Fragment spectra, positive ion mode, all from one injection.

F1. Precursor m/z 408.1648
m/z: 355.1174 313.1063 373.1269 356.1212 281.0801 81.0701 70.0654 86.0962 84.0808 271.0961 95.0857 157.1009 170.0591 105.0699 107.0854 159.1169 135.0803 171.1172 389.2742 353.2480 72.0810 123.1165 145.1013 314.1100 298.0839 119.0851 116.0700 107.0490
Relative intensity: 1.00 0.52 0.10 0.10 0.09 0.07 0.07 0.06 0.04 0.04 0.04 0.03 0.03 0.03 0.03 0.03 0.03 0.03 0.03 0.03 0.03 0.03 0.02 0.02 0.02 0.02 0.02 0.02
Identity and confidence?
Main product ions: 373.1269 C20H21O7+, 355.1174 C20H19O6+, 313.1063 C18H17O5+. Likely formula C20H22O8 ([M+NH4]+, ion C20H26NO8+). Confidence 0.72. It comes off at 217 s.
Candidates for C20H22O8 [M+NH4]+, with the chance of each: 43% COc1cc(CCC(=O)O)cc(-c2cc(CCC(=O)O)cc(OC)c2O)c1O; 5% COc1ccc(-c2c(C(=O)O)cc(OC)c(OC)c2OC)c(CCC(=O)O)c1; 52% not listed

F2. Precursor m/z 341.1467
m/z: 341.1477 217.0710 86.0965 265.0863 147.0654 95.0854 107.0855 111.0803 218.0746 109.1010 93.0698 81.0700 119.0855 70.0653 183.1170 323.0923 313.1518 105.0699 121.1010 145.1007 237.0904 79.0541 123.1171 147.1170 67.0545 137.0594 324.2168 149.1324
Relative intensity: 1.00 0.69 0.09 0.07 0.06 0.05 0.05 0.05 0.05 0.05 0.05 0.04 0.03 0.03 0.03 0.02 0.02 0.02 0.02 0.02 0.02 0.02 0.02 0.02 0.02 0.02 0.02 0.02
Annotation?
Main product ions: 147.0654 C6H11O4+, 95.0854 C7H11+, 86.0965 C5H12N+. Ion formula probably C17H22N2NaO4+. Confidence 0.53. It comes off at 218 s.

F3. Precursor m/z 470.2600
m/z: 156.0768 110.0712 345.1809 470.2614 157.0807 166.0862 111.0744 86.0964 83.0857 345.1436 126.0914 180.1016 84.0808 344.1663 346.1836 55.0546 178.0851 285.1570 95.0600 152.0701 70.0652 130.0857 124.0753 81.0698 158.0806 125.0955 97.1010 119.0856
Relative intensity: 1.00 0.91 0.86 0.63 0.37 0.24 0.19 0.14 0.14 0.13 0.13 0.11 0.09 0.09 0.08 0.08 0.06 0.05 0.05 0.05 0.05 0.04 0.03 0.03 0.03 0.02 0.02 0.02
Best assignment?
Low-mass fragments fit 156.0768 C6H10N3O2+, 126.0914 C7H12NO+, 110.0712 C5H8N3+, 95.0600 C5H7N2+, 86.0964 C5H12N+, 84.0808 C5H10N+, 83.0857 C6H11+, 55.0546 C4H7+. It comes off at 218 s.

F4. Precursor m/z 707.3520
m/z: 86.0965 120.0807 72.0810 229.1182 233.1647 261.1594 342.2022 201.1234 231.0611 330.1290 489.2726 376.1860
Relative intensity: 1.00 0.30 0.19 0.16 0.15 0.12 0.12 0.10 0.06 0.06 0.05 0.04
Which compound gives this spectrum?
Low-mass fragments fit 120.0807 C8H10N+, 86.0965 C5H12N+, 72.0810 C4H10N+. It comes off at 219 s.

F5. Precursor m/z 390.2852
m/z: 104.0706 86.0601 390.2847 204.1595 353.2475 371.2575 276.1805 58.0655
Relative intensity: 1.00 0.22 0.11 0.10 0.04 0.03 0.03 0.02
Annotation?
Candidate ion formulas, none certain: C20H40NO6+ (score 0.48, explains 70%). Low-mass fragments fit 104.0706 C4H10NO2+, 86.0601 C4H8NO+. It comes off at 219 s.

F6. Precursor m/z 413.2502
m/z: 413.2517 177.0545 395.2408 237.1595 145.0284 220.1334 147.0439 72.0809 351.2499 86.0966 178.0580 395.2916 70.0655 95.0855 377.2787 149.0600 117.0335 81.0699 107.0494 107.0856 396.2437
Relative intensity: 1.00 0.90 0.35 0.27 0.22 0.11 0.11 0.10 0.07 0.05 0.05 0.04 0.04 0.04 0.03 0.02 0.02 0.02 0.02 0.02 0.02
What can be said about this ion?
Neutral losses: H2O to 395.2408. Low-mass fragments fit 86.0966 C5H12N+, 72.0809 C4H10N+. It comes off at 219 s.

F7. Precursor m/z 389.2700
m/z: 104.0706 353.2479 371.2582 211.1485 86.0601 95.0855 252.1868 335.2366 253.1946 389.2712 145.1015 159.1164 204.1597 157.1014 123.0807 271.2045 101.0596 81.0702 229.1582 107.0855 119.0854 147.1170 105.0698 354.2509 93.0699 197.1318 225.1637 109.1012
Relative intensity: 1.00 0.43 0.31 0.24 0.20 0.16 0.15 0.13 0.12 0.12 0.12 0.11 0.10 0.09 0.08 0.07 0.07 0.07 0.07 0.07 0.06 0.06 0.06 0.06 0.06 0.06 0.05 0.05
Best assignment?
Fragment formulas: 371.2582 C24H35O3+, 353.2479 C24H33O2+, 211.1485 C16H19+, 95.0855 C7H11+. Ion formula probably C24H37O4+. Class: Steroids and steroid derivatives. Confidence 0.76. It comes off at 220 s.

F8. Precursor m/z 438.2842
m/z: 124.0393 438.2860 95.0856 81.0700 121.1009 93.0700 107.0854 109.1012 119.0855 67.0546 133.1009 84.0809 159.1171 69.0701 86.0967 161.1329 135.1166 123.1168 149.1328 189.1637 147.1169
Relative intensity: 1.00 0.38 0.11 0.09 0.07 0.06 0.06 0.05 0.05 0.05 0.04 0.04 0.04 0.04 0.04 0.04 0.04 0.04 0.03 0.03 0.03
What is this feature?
Ion formula probably C24H40NO6+. This spectrum alone may not be enough to confirm it. Confidence 0.76. It comes off at 220 s.

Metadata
Organism: Homo sapiens
Mass spectrometer: Q Exactive
Preparation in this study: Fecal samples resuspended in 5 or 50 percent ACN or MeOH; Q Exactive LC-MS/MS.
Material: feces
Extract: 50% methanol
Dataset: Fecal characterization test dataset
Tags: feces
